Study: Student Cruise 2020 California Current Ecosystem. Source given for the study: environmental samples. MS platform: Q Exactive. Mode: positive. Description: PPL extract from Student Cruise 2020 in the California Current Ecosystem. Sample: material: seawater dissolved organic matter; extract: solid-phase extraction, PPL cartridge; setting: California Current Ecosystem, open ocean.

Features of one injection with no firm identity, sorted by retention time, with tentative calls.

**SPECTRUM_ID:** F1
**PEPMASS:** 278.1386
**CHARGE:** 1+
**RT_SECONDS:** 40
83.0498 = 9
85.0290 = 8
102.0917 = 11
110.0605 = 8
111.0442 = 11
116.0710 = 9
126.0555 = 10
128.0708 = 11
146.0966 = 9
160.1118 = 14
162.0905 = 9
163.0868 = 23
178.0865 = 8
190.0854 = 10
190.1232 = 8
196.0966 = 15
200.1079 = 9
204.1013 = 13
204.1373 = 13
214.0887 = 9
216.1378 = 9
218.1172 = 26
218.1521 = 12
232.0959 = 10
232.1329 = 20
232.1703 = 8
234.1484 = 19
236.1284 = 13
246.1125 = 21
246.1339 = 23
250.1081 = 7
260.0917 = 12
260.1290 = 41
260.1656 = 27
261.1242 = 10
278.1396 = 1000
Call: C15H20NO4+; most likely C15H19NO4 as [M+H]+. No structure assigned.
Fragment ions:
- 278.1396 precursor
- 260.1290 C15H18NO3+
- 250.1081 C13H16NO4+
- 246.1125 C14H16NO3+
- 236.1284 C13H18NO3+
- 232.1329 C14H18NO2+
- 218.1172 C13H16NO2+
- 200.1079 C13H14NO+
- 196.0966 C10H14NO3+
- 190.1232 C12H16NO+
- 178.0865 C10H12NO2+
- 160.1118 C11H14N+
- 146.0966 C10H12N+
- 128.0708 C6H10NO2+
- 126.0555 C6H8NO2+
- 116.0710 C5H10NO2+
- 111.0442 C6H7O2+
- 110.0605 C6H8NO+
- 102.0917 C5H12NO+
- 85.0290 C4H5O2+
- 83.0498 C5H7O+

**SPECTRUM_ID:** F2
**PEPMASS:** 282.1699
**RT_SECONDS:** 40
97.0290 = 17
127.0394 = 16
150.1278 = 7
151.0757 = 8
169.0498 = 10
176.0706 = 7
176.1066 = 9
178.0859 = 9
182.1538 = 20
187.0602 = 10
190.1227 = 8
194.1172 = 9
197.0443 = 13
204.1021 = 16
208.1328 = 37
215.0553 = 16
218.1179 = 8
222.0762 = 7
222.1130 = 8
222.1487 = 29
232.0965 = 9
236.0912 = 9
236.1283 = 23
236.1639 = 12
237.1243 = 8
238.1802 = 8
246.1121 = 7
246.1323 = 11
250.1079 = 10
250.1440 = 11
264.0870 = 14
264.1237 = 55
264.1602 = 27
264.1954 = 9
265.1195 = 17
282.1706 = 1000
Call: The ion is C15H24NO4+.
Fragment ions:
- 282.1706 precursor
- 264.1602 C15H22NO3+
- 250.1440 C14H20NO3+
- 238.1802 C14H24NO2+
- 236.1283 C13H18NO3+
- 222.1487 C13H20NO2+
- 222.1130 C12H16NO3+
- 218.1179 C13H16NO2+
- 208.1328 C12H18NO2+
- 204.1021 C12H14NO2+
- 194.1172 C11H16NO2+
- 190.1227 C12H16NO+
- 182.1538 C11H20NO+
- 178.0859 C10H12NO2+
- 176.1066 C11H14NO+
- 169.0498 C8H9O4+
- 151.0757 C9H11O2+
- 150.1278 C10H16N+
- 127.0394 C6H7O3+
- 97.0290 C5H5O2+

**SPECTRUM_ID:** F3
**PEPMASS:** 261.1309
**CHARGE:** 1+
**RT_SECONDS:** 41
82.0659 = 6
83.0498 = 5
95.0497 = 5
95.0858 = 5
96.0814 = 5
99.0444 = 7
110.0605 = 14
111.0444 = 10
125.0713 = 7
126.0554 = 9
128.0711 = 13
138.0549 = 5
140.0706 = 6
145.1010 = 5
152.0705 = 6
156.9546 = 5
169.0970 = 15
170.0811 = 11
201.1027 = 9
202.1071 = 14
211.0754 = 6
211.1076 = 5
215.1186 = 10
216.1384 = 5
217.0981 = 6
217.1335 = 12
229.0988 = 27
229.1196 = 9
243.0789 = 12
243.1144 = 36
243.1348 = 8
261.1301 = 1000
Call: The ion is C10H22NaO6+. Another ion of the same compound would help confirm this.

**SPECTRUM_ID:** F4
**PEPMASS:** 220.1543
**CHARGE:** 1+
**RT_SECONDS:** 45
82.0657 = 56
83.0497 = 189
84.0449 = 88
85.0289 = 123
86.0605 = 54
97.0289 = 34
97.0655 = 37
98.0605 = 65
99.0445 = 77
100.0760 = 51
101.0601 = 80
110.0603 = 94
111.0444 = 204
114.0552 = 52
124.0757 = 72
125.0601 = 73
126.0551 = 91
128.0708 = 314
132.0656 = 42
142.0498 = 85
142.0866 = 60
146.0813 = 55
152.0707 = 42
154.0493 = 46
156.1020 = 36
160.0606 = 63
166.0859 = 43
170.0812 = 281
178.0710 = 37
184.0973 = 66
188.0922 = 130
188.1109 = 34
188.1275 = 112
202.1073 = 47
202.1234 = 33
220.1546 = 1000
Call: C10H22NO4+; most likely C10H21NO4 as [M+H]+. No structure assigned.
Fragment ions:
- 220.1546 precursor
- 156.1020 C8H14NO2+
- 146.0813 C6H12NO3+
- 142.0866 C7H12NO2+
- 132.0656 C5H10NO3+
- 125.0601 C7H9O2+
- 124.0757 C7H10NO+
- 114.0552 C5H8NO2+
- 111.0444 C6H7O2+
- 110.0603 C6H8NO+
- 101.0601 C5H9O2+
- 100.0760 C5H10NO+
- 99.0445 C5H7O2+
- 98.0605 C5H8NO+
- 97.0655 C6H9O+
- 97.0289 C5H5O2+
- 86.0605 C4H8NO+
- 85.0289 C4H5O2+
- 84.0449 C4H6NO+
- 83.0497 C5H7O+
- 82.0657 C5H8N+

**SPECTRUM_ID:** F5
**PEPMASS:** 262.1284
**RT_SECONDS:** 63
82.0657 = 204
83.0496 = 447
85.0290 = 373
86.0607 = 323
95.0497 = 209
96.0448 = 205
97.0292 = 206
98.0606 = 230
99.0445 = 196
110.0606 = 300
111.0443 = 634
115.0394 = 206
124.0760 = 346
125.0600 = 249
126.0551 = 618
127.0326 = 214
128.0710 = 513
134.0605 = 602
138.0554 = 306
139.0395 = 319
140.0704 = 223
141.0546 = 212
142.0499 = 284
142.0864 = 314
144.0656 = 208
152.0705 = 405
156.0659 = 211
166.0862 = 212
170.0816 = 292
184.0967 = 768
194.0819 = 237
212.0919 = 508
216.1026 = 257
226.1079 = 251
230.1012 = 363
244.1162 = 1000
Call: C11H20NO6+; most likely C11H19NO6 as [M+H]+. No structure assigned.
Fragment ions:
- 226.1079 C11H16NO4+
- 212.0919 C10H14NO4+
- 194.0819 C10H12NO3+
- 184.0967 C9H14NO3+
- 170.0816 C8H12NO3+
- 166.0862 C9H12NO2+
- 156.0659 C7H10NO3+
- 152.0705 C8H10NO2+
- 144.0656 C6H10NO3+
- 142.0864 C7H12NO2+
- 142.0499 C6H8NO3+
- 141.0546 C7H9O3+
- 140.0704 C7H10NO2+
- 139.0395 C7H7O3+
- 138.0554 C7H8NO2+
- 134.0605 C8H8NO+
- 128.0710 C6H10NO2+
- 126.0551 C6H8NO2+
- 125.0600 C7H9O2+
- 124.0760 C7H10NO+
- 115.0394 C5H7O3+
- 111.0443 C6H7O2+
- 110.0606 C6H8NO+
- 99.0445 C5H7O2+
- 98.0606 C5H8NO+
- 97.0292 C5H5O2+
- 96.0448 C5H6NO+
- 95.0497 C6H7O+
- 86.0607 C4H8NO+
- 85.0290 C4H5O2+
- 83.0496 C5H7O+
- 82.0657 C5H8N+

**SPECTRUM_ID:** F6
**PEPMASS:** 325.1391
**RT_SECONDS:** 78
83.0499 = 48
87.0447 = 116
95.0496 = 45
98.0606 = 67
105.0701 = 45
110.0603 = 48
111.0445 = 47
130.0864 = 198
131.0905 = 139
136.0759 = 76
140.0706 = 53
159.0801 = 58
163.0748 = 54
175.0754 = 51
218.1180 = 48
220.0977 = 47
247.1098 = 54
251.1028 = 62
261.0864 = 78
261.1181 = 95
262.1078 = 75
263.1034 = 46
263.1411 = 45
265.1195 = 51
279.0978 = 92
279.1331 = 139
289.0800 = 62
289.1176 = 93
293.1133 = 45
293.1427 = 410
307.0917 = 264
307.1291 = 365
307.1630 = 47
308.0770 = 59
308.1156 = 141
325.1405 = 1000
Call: Tentative composition C15H21N2O6+.
Fragment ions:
- 325.1405 precursor
- 307.1291 C15H19N2O5+
- 293.1133 C14H17N2O5+
- 279.0978 C13H15N2O5+
- 265.1195 C13H17N2O4+
- 263.1034 C13H15N2O4+
- 262.1078 C14H16NO4+
- 251.1028 C12H15N2O4+
- 220.0977 C12H14NO3+
- 218.1180 C13H16NO2+
- 175.0754 C11H11O2+
- 159.0801 C11H11O+
- 140.0706 C7H10NO2+
- 136.0759 C8H10NO+
- 130.0864 C6H12NO2+
- 111.0445 C6H7O2+
- 110.0603 C6H8NO+
- 105.0701 C8H9+
- 98.0606 C5H8NO+
- 95.0496 C6H7O+
- 87.0447 C4H7O2+
- 83.0499 C5H7O+

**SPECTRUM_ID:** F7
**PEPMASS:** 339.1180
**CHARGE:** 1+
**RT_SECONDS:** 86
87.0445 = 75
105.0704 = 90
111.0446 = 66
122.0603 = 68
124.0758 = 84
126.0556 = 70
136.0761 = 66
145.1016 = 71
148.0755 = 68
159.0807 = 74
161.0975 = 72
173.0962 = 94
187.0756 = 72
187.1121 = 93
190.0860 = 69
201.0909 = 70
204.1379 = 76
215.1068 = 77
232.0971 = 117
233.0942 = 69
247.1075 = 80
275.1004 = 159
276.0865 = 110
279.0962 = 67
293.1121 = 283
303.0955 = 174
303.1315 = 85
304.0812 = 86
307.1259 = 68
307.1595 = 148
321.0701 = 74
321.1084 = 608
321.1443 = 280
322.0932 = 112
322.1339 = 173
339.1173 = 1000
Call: Precursor loses NH3 to 322.0932, H2O to 321.1084, H2O + NH3 to 304.0812. Small ions: 173.0962 C12H13O+, 145.1016 C11H13+, 136.0761 C8H10NO+, 126.0556 C6H8NO2+, 124.0758 C7H10NO+, 122.0603 C7H8NO+, 111.0446 C6H7O2+, 105.0704 C8H9+, 87.0445 C4H7O2+.

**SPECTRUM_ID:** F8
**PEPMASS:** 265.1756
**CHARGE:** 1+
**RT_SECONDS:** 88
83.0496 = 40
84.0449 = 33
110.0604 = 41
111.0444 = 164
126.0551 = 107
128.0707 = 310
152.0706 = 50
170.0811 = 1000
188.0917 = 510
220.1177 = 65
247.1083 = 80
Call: C11H25N2O5+; most likely C11H21NO5 as [M+NH4]+. No structure assigned.
Fragment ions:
- 220.1177 C9H18NO5+
- 188.0917 C8H14NO4+
- 170.0811 C8H12NO3+
- 152.0706 C8H10NO2+
- 128.0707 C6H10NO2+
- 126.0551 C6H8NO2+
- 111.0444 C6H7O2+
- 110.0604 C6H8NO+
- 83.0496 C5H7O+

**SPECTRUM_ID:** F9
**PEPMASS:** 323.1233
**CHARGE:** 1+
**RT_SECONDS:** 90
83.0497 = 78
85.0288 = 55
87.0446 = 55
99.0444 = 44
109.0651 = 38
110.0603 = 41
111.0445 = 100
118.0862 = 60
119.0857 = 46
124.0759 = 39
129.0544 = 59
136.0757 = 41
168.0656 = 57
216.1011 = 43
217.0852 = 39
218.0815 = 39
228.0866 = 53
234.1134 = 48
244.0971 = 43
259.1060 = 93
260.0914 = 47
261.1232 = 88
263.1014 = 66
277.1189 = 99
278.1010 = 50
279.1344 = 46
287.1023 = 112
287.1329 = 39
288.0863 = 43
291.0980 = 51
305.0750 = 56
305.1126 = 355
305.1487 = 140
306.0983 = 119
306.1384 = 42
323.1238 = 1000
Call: The ion is C15H19N2O6+.
Fragment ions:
- 323.1238 precursor
- 306.0983 C15H16NO6+
- 291.0980 C14H15N2O5+
- 279.1344 C14H19N2O4+
- 277.1189 C14H17N2O4+
- 261.1232 C14H17N2O3+
- 259.1060 C11H17NO6+•
- 244.0971 C14H14NO3+
- 234.1134 C13H16NO3+
- 228.0866 C10H14NO5+
- 218.0815 C12H12NO3+
- 168.0656 C8H10NO3+
- 136.0757 C8H10NO+
- 129.0544 C6H9O3+
- 124.0759 C7H10NO+
- 119.0857 C9H11+
- 118.0862 C5H12NO2+
- 111.0445 C6H7O2+
- 110.0603 C6H8NO+
- 109.0651 C7H9O+
- 99.0444 C5H7O2+
- 87.0446 C4H7O2+
- 85.0288 C4H5O2+
- 83.0497 C5H7O+

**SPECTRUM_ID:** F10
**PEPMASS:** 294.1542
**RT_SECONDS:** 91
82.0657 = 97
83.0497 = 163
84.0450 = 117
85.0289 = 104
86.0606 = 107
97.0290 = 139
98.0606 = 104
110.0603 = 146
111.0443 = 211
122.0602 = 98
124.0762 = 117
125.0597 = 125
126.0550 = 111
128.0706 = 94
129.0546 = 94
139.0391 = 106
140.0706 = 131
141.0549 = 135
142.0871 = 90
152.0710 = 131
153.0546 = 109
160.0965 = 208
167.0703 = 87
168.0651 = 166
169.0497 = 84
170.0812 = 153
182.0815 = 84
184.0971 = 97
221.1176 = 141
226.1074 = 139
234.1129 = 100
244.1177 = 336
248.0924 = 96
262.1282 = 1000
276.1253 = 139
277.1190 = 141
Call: C12H24NO7+; most likely C12H23NO7 as [M+H]+. No structure assigned. Likely class: Organooxygen compounds.
Fragment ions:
- 244.1177 C11H18NO5+
- 226.1074 C11H16NO4+
- 184.0971 C9H14NO3+
- 182.0815 C9H12NO3+
- 167.0703 C9H11O3+
- 160.0965 C7H14NO3+
- 153.0546 C8H9O3+
- 152.0710 C8H10NO2+
- 142.0871 C7H12NO2+
- 141.0549 C7H9O3+
- 140.0706 C7H10NO2+
- 139.0391 C7H7O3+
- 129.0546 C6H9O3+
- 128.0706 C6H10NO2+
- 126.0550 C6H8NO2+
- 125.0597 C7H9O2+
- 124.0762 C7H10NO+
- 122.0602 C7H8NO+
- 111.0443 C6H7O2+
- 110.0603 C6H8NO+
- 98.0606 C5H8NO+
- 97.0290 C5H5O2+
- 86.0606 C4H8NO+
- 85.0289 C4H5O2+
- 84.0450 C4H6NO+
- 83.0497 C5H7O+
- 82.0657 C5H8N+

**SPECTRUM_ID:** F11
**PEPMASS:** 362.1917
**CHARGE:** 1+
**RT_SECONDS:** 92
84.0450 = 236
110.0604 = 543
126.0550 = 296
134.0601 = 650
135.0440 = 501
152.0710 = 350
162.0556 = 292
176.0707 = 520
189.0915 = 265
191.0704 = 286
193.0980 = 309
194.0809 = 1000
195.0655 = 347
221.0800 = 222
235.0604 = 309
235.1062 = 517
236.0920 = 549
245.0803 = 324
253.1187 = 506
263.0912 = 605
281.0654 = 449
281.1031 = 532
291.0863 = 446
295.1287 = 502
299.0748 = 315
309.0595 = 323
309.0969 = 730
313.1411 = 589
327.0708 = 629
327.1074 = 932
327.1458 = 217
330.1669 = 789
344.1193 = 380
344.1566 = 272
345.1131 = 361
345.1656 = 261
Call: Precursor loses NH3 to 345.1656, CH4O to 330.1669. Small ions: 152.0710 C8H10NO2+, 134.0601 C8H8NO+, 126.0550 C6H8NO2+, 110.0604 C6H8NO+, 84.0450 C4H6NO+. Possible markers: 84.0450 (glutamate or glutamine fragment).

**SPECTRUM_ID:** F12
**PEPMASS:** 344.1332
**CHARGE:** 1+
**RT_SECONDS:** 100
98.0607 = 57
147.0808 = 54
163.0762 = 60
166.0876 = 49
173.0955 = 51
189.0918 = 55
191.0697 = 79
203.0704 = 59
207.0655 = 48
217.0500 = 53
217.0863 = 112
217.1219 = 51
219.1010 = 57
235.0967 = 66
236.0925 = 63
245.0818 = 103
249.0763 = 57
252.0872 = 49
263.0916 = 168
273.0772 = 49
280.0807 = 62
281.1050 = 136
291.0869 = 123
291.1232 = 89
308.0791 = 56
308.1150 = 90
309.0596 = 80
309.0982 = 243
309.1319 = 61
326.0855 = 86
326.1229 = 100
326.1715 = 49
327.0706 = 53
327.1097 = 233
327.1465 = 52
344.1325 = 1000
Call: Precursor loses H2O to 326.1229, H2O + NH3 to 309.0982. Small ions: 98.0607 C5H8NO+.

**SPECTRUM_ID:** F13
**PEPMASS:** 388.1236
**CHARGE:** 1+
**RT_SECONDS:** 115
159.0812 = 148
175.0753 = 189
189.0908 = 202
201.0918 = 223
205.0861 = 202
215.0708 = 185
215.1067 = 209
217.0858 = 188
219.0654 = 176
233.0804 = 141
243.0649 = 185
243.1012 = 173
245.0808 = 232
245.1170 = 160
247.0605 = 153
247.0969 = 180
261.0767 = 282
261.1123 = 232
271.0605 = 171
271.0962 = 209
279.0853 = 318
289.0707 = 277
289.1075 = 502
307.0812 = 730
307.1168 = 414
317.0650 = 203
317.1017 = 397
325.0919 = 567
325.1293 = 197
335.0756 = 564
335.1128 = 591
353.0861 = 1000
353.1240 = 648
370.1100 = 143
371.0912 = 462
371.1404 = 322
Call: C16H22NO10+; most likely C16H18O10 as [M+NH4]+. No structure assigned.

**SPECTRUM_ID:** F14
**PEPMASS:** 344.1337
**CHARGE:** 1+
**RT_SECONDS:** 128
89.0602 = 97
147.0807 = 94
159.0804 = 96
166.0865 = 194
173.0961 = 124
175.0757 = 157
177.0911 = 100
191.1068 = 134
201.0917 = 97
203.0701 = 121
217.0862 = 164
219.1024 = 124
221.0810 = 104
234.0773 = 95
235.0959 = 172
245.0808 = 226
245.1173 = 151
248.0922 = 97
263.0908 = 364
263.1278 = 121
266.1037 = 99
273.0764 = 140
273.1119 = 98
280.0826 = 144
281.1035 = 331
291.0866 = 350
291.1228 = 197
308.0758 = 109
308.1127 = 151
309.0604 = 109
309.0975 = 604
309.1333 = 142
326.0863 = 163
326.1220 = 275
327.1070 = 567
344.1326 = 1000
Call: Precursor loses H2O + NH3 to 309.0975, 2 H2O to 308.1127. Small ions: 89.0602 C4H9O2+. Possible markers: 89.0602 (polyethylene glycol unit).

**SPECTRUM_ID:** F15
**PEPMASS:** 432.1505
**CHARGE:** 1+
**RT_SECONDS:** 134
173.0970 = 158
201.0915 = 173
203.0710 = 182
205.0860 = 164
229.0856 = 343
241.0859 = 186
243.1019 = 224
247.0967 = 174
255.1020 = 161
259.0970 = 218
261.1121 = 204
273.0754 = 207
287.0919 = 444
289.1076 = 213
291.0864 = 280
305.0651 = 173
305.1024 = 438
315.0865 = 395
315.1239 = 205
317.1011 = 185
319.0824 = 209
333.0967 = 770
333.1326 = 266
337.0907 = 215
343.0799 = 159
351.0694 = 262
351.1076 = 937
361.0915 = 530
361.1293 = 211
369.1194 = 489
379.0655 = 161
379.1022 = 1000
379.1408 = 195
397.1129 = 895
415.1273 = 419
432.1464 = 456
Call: C18H26NO11+; most likely C18H22O11 as [M+NH4]+. No structure assigned.
Fragment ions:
- 432.1464 precursor
- 397.1129 C18H21O10+
- 369.1194 C17H21O9+
- 351.1076 C17H19O8+
- 319.0824 C16H15O7+
- 315.0865 C17H15O6+
- 305.1024 C16H17O6+
- 291.0864 C15H15O6+
- 289.1076 C16H17O5+
- 287.0919 C16H15O5+
- 261.1121 C15H17O4+
- 259.0970 C15H15O4+
- 255.1020 C16H15O3+
- 247.0967 C14H15O4+
- 243.1019 C15H15O3+
- 241.0859 C15H13O3+
- 229.0856 C14H13O3+
- 205.0860 C12H13O3+
- 203.0710 C12H11O3+
- 201.0915 C13H13O2+
- 173.0970 C12H13O+

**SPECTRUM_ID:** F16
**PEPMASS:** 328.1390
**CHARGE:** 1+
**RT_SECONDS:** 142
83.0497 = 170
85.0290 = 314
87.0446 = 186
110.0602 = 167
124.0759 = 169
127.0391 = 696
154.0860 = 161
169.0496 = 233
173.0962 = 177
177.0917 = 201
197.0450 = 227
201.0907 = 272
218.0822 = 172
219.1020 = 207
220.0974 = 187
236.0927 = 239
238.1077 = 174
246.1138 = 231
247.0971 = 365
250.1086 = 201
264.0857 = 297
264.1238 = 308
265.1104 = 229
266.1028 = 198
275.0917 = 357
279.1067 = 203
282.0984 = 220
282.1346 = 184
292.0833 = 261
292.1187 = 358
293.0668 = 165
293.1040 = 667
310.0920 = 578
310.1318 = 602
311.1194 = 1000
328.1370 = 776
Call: Precursor loses H2O + NH3 to 293.1040, 2 H2O to 292.1187, C2H6O to 282.0984, CH2O2 + H2O to 264.1238. Small ions: 127.0391 C6H7O3+, 124.0759 C7H10NO+, 110.0602 C6H8NO+, 87.0446 C4H7O2+, 85.0290 C4H5O2+, 83.0497 C5H7O+.
